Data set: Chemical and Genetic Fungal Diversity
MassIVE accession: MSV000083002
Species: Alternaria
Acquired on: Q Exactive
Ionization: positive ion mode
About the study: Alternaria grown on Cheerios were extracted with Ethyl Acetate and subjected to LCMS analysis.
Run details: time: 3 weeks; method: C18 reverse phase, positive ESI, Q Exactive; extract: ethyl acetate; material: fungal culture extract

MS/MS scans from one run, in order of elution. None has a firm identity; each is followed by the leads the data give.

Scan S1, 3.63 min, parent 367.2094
81.0700 -> 7 [C6H9+]
96.0809 -> 9
105.0701 -> 10 [C8H9+]
112.1122 -> 7
121.1013 -> 9
136.0620 -> 8
153.0885 -> 100 [C7H14NaO2+]
167.1068 -> 11 [C10H15O2+]
183.0991 -> 69 [C8H16NaO3+]
185.1173 -> 8 [C10H17O3+]
197.1172 -> 21 [C11H17O3+]
318.0976 -> 10
327.0842 -> 42
367.2110 -> 56 [precursor]
Tentative composition C18H32NaO6+. This scan alone may not settle the call.

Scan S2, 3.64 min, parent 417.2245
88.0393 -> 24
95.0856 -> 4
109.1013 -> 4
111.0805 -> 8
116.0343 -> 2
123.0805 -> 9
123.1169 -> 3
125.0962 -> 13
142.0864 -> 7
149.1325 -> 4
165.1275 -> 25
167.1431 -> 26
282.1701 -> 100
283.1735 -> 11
Tentative composition C22H34NaO6+. This scan alone may not settle the call. Some main peaks are unassigned, so the spectrum may be mixed.

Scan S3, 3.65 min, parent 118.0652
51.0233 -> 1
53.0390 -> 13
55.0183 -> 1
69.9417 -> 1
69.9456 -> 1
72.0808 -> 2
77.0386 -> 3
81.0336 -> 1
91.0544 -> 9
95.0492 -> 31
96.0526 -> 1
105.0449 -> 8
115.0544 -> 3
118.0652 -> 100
Tentative composition C8H8N+.

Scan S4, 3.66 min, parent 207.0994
79.0543 -> 14 [C6H7+]
81.0700 -> 9 [C6H9+]
93.0700 -> 14 [C7H9+]
111.0441 -> 6 [C6H7O2+ loss of C4H9NaO]
121.1013 -> 54
123.0805 -> 8 [C8H11O+ loss of C2H5NaO2]
125.0598 -> 14 [C7H9O2+ loss of C3H7NaO]
135.0442 -> 6
149.0962 -> 20 [C10H13O+ loss of H3NaO2]
161.0961 -> 9
165.0911 -> 7 [C10H13O2+ loss of H3NaO]
167.1068 -> 67 [C10H15O2+ loss of HNaO]
189.1272 -> 7
207.0994 -> 100 [precursor]
Tentative composition C10H16NaO3+.

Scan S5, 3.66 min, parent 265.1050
95.0856 -> 10 [C7H11+]
99.0442 -> 10 [C5H7O2+]
123.0805 -> 6 [C8H11O+]
135.0805 -> 4 [C9H11O+]
168.0783 -> 10 [C9H12O3+•]
175.0755 -> 7 [C11H11O2+ loss of CH7NaO3]
178.0862 -> 6
191.0705 -> 6 [C11H11O3+ loss of CH7NaO2]
203.0704 -> 9
219.0654 -> 10
220.0969 -> 5
247.0604 -> 6
247.1324 -> 3
265.1049 -> 100 [precursor]
Tentative composition C12H18NaO5+. Another ion of the same compound would help confirm this.

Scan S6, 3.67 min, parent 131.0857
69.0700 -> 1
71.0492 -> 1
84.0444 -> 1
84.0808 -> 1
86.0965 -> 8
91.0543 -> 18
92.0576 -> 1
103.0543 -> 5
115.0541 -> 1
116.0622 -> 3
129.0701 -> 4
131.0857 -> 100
Neutral losses: C2H4 to 103.0543. Small ions: 129.0701 C10H9+, 103.0543 C8H7+, 91.0543 C7H7+. Possible markers: 91.0543 (benzyl or tropylium).

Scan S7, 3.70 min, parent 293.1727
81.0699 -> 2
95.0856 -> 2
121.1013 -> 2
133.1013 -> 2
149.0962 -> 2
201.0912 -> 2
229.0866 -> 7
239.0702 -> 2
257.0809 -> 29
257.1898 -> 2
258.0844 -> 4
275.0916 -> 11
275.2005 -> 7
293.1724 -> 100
C15H26NaO4+; most likely C15H26O4 as [M+Na]+. No structure assigned.

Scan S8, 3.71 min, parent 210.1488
69.0337 -> 41 [C4H5O+]
95.0856 -> 29 [C7H11+]
97.1013 -> 61 [C7H13+]
107.0856 -> 43 [C8H11+]
109.0649 -> 41 [C7H9O+]
109.1013 -> 30 [C8H13+]
125.0962 -> 48 [C8H13O+ loss of C4H7NO]
145.1013 -> 36 [C11H13+ loss of CH7NO2]
154.0499 -> 52
163.1118 -> 44 [C11H15O+ loss of CH5NO]
168.1109 -> 29
191.0706 -> 32
191.1067 -> 65
210.1490 -> 100 [precursor]
Tentative composition C12H20NO2+.

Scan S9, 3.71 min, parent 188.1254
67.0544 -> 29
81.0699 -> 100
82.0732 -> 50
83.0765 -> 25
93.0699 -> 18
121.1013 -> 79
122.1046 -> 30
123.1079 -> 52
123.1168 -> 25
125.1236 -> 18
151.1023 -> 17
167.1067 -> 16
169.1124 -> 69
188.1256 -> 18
Unknown.

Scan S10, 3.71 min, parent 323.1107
81.0700 -> 25 [C6H9+]
109.0285 -> 29 [C6H5O2+]
153.0547 -> 48 [C8H9O3+]
165.0661 -> 29
167.1067 -> 37 [C10H15O2+]
181.0496 -> 41 [C9H9O4+]
207.1362 -> 92 [C11H20NaO2+]
219.0654 -> 97 [C12H11O4+]
240.9671 -> 31
243.0656 -> 29
261.0759 -> 100
263.0552 -> 39
274.9987 -> 70
323.1088 -> 58 [precursor]
C14H20NaO7+; most likely C14H20O7 as [M+Na]+. No structure assigned. This scan alone may not settle the call.

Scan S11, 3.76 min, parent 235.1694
67.0544 -> 10 [C5H7+]
81.0700 -> 9 [C6H9+]
107.0856 -> 92 [C8H11+]
109.0648 -> 7 [C7H9O+]
109.1012 -> 100 [C8H13+]
111.0805 -> 8 [C7H11O+]
125.0962 -> 8 [C8H13O+]
135.0805 -> 9 [C9H11O+]
147.1169 -> 8 [C11H15+ loss of C4H8O2]
165.0912 -> 7 [C10H13O2+ loss of C5H10]
179.1067 -> 10 [C11H15O2+ loss of C4H8]
217.0860 -> 13
217.1587 -> 18 [C15H21O+ loss of H2O]
235.1693 -> 54 [precursor]
The ion is C15H23O2+. This scan alone may not settle the call.

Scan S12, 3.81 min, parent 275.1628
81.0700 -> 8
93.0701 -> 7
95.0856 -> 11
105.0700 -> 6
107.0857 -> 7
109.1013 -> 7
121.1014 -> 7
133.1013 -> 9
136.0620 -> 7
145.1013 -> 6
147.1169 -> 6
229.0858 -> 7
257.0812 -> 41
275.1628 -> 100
Small ions: 147.1169 C11H15+, 145.1013 C11H13+, 136.0620 C5H6N5+, 133.1013 C10H13+, 109.1013 C8H13+, 107.0857 C8H11+, 105.0700 C8H9+, 95.0856 C7H11+, 93.0701 C7H9+, 81.0700 C6H9+. Possible markers: 136.0620 (protonated adenine).

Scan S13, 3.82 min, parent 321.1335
95.0492 -> 17 [C6H7O+]
109.0285 -> 100 [C6H5O2+]
121.1012 -> 38
123.0441 -> 25 [C7H7O2+]
137.0235 -> 19 [C7H5O3+]
163.1118 -> 51 [C11H15O+]
167.1067 -> 26 [C10H15O2+]
181.1223 -> 31 [C11H17O2+]
231.0652 -> 44 [C13H11O4+ loss of C4H10O2]
257.1537 -> 17
267.1381 -> 27
277.0707 -> 19 [C14H13O6+ loss of C3H8]
285.1485 -> 34
303.1591 -> 39
C17H21O6+; most likely C17H20O6 as [M+H]+. No structure assigned.

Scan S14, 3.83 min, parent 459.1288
81.0336 -> 19 [C5H5O+]
109.0285 -> 4 [C6H5O2+]
174.0676 -> 9 [C11H10O2+•]
175.0751 -> 4 [C11H11O2+]
189.0910 -> 4 [C12H13O2+]
203.0704 -> 4 [C12H11O3+]
233.0810 -> 8 [C13H13O4+]
261.0759 -> 17 [C14H13O5+]
277.1071 -> 6 [C15H17O5+]
305.1008 -> 27
387.1073 -> 6 [C20H19O8+ loss of C3H4O2]
415.1025 -> 37 [C21H19O9+ loss of C2H4O]
416.1039 -> 4
459.1288 -> 100 [precursor]
Tentative composition C23H23O10+.

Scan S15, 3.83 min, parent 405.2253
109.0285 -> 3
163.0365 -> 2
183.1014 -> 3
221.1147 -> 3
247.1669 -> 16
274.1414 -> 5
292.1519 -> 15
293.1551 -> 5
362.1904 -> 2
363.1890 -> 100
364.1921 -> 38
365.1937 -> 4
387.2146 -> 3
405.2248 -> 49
Tentative composition C21H34NaO6+. This scan alone may not settle the call. Some main peaks are unassigned, so the spectrum may be mixed.

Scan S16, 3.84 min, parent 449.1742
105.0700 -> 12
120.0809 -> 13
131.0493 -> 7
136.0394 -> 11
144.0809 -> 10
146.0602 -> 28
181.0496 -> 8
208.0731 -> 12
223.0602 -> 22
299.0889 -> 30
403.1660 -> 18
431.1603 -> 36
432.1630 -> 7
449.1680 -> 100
Small ions: 144.0809 C10H10N+, 120.0809 C8H10N+, 105.0700 C8H9+. Possible markers: 120.0809 (phenylalanine immonium).

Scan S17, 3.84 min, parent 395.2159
72.0809 -> 1
95.0856 -> 1
99.0054 -> 1
99.0805 -> 3
100.0758 -> 1
125.0961 -> 2
151.1484 -> 2
169.1585 -> 2
170.0425 -> 32 [C5H9NNaO4+]
171.0462 -> 1
248.1623 -> 81 [C13H23NNaO2+]
249.1656 -> 6
333.2402 -> 4
395.2136 -> 100 [precursor]
Tentative composition C18H32N2NaO6+.

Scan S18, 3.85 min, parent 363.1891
112.0371 -> 1 [C3H7NNaO2+]
177.1248 -> 1
181.1225 -> 1
183.0742 -> 2 [C6H12N2NaO3+]
203.1048 -> 1
221.1149 -> 5 [C11H18NaO3+]
274.1416 -> 8 [C14H21NNaO3+ loss of C3H7NO2]
275.1446 -> 1
292.1521 -> 23 [C14H23NNaO4+ loss of C3H5NO]
293.1554 -> 2
363.1891 -> 100 [precursor]
Tentative composition C17H28N2NaO5+.

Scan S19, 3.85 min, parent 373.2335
72.0809 -> 12 [C4H10N+]
95.0856 -> 17 [C7H11+]
97.1013 -> 24 [C7H13+]
99.0806 -> 48 [C6H11O+]
100.0759 -> 18 [C5H10NO+]
109.1013 -> 10 [C8H13+]
111.1169 -> 8 [C8H15+]
125.0962 -> 47 [C8H13O+]
128.0708 -> 23 [C6H10NO2+]
151.1483 -> 88 [C11H19+]
158.1178 -> 9 [C8H16NO2+]
167.1432 -> 9 [C11H19O+]
169.1589 -> 62 [C11H21O+]
226.1804 -> 100 [C13H24NO2+]
Tentative composition C18H33N2O6+. Another ion of the same compound would help confirm this.

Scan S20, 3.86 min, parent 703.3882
221.1149 -> 2
274.1416 -> 4
292.1520 -> 11 [C14H23NNaO4+]
363.1890 -> 100 [C17H28N2NaO5+]
364.1921 -> 10
C34H56N4NaO10+; most likely C17H28N2O5 as [2M+Na]+. No structure assigned. Another ion of the same compound would help confirm this.

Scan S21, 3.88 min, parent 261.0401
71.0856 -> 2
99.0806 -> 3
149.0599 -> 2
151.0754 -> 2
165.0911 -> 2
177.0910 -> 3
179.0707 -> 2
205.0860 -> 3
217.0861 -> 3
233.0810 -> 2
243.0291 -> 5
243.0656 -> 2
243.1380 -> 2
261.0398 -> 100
Probably not a sample metabolite as such: calcium adduct ion, CaC7H13N2O6+.

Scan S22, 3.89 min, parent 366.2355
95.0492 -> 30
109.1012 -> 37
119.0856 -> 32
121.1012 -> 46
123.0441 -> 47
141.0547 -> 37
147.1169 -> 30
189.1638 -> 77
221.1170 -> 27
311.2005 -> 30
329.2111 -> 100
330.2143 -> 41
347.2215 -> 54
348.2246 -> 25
C21H33O5+; most likely C21H32O5 as [M+H]+. No structure assigned. The selected precursor is its M+1 isotope peak.

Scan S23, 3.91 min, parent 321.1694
121.1012 -> 26
123.0441 -> 29 [C7H7O2+]
138.0163 -> 20
163.1118 -> 55 [C11H15O+]
181.1224 -> 39 [C11H17O2+]
207.1355 -> 44
231.0652 -> 21
233.1148 -> 19
257.1537 -> 21 [C17H21O2+ loss of CH2O2 + H2O]
267.1381 -> 31 [C18H19O2+ loss of 3 H2O]
285.1487 -> 45 [C18H21O3+ loss of 2 H2O]
303.1583 -> 48
304.1520 -> 100
321.1691 -> 72 [precursor]
C18H25O5+; most likely C18H24O5 as [M+H]+. No structure assigned.
Structure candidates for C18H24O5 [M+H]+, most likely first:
CC12CCC3C(CCC4(O)C(O)C(=O)C=CC34O)C1CCC2=O: 0.04
Tricycloalternarene L, CC(CCC(=O)O)C1=CCC2(C)OC3=C(CC12)C(=O)CCC3O: 0.03
Tricycloalternarene a, CC(CCC(=O)O)C1=CCC2(C)OC3=C(CC12)C(=O)C(O)CC3: 0.03
something else: 0.90

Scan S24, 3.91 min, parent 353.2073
81.0336 -> 18 [C5H5O+]
95.0856 -> 37 [C7H11+]
97.1013 -> 39 [C7H13+]
113.0710 -> 17 [C5H9N2O+]
123.0805 -> 76 [C8H11O+]
140.0707 -> 24 [C7H10NO2+]
141.0659 -> 100 [C6H9N2O2+]
153.0911 -> 18 [C9H13O2+]
165.1275 -> 52 [C11H17O+]
187.0715 -> 28 [C7H11N2O4+]
199.0967 -> 49 [C10H15O4+]
257.1133 -> 17 [C11H17N2O5+ loss of C7H12]
264.1596 -> 27 [C15H22NO3+ loss of C3H7NO2]
353.2033 -> 29 [precursor]
The ion is C18H29N2O5+. This scan alone may not settle the call.

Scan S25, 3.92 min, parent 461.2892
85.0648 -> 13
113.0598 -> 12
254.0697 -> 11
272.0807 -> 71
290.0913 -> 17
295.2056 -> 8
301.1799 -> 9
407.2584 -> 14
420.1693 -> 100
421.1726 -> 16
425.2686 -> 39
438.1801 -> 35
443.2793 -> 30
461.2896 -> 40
The ion is C27H41O6+. Some main peaks are unassigned, so the spectrum may be mixed.

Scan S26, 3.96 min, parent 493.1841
207.0994 -> 5 [C10H16NaO3+]
241.0839 -> 9 [C13H14NaO3+]
272.0810 -> 3 [C17H13NaO2+•]
277.1109 -> 4
295.1225 -> 4
299.0891 -> 3 [C15H16NaO5+]
325.0684 -> 7 [C16H14NaO6+]
339.1053 -> 24 [C14H20NaO8+]
340.1090 -> 2
365.0988 -> 3 [C19H18NaO6+]
449.1458 -> 2
452.1962 -> 2
475.1691 -> 2
493.1849 -> 100 [precursor]
Tentative composition C26H30NaO8+.

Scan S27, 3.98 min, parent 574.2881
81.0700 -> 15 [C6H9+]
84.0809 -> 14 [C5H10N+]
99.0442 -> 13 [C5H7O2+]
102.0914 -> 10 [C5H12NO+]
115.0391 -> 13 [C5H7O3+]
123.1169 -> 45 [C9H15+]
159.0653 -> 88 [C7H11O4+]
216.1232 -> 100 [C10H18NO4+]
217.1265 -> 5
242.1389 -> 4 [C12H20NO4+]
360.1653 -> 70 [C16H26NO8+]
361.1684 -> 6
439.2108 -> 5 [C26H31O6+]
574.2862 -> 50 [precursor]
Tentative composition C27H44NO12+.

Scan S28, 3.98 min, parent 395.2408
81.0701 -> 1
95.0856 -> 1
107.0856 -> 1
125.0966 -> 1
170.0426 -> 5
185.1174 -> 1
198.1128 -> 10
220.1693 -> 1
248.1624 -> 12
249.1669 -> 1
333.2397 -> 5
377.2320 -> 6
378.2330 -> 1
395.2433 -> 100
Small ions: 125.0966 C8H13O+, 107.0856 C8H11+, 95.0856 C7H11+, 81.0701 C6H9+.

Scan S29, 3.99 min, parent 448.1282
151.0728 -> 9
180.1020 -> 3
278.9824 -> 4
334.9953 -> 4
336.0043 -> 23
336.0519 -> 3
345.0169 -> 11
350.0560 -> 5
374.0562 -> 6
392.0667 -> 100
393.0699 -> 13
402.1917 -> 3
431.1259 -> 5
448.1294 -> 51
Likely metal adduct ion.
